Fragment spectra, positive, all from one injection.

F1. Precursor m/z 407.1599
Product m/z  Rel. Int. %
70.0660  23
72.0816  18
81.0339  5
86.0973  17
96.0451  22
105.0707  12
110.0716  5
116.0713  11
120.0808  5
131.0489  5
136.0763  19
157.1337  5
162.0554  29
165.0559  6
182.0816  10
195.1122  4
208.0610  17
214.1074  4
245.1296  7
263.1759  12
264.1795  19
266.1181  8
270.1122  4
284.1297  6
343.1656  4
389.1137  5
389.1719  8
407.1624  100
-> By mass alone: 136.0763 C8H10NO+, 116.0713 C5H10NO2+, 110.0716 C5H8N3+, 105.0707 C8H9+, 96.0451 C5H6NO+, 86.0973 C5H12N+, 72.0816 C4H10N+, 70.0660 C4H8N+. Ranked ion formulas (unconfirmed): C15H27N4O7S+ (score 0.08, explains 88%). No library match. Elutes at 8.1 min.

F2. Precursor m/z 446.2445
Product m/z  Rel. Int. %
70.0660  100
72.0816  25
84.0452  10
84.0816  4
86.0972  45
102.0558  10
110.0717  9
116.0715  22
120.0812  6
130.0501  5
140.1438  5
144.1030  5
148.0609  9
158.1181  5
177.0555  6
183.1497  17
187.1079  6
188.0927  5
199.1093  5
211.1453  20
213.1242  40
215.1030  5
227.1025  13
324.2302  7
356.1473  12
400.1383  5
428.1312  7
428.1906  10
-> By mass alone: 120.0812 C8H10N+, 116.0715 C5H10NO2+, 110.0717 C5H8N3+, 102.0558 C4H8NO2+, 86.0972 C5H12N+, 84.0452 C4H6NO+, 72.0816 C4H10N+, 70.0660 C4H8N+. Formula: undetermined. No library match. Elutes at 8.1 min.

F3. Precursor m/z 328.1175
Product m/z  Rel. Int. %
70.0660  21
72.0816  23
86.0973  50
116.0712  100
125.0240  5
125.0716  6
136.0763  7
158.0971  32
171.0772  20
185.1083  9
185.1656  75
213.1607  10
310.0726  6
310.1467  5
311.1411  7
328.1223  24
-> By mass alone: 171.0772 C7H11N2O3+, 158.0971 C11H12N+, 136.0763 C8H10NO+, 125.0716 C6H9N2O+, 116.0712 C5H10NO2+, 86.0973 C5H12N+, 72.0816 C4H10N+, 70.0660 C4H8N+. Formula: undetermined. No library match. Elutes at 8.2 min.

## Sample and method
Source given for the study: cereal vinegar sediment (food)
Acquired on: Q Exactive HF-X
Preparation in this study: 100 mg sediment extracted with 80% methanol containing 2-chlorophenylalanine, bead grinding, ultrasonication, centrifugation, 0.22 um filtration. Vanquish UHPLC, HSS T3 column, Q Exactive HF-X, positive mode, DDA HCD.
Study design: Untargeted LC-MS/MS profiling of the metabolite composition of cereal vinegar sediment, a precipitate from traditional grain vinegar. Runs are replicate extracts of the same sediment in positive mode; the hepatoprotective mouse study is not part of these runs.
Extract: 80% methanol
Method: positive mode, HSS T3, Q Exactive HF-X
Material: cereal vinegar sediment
Project: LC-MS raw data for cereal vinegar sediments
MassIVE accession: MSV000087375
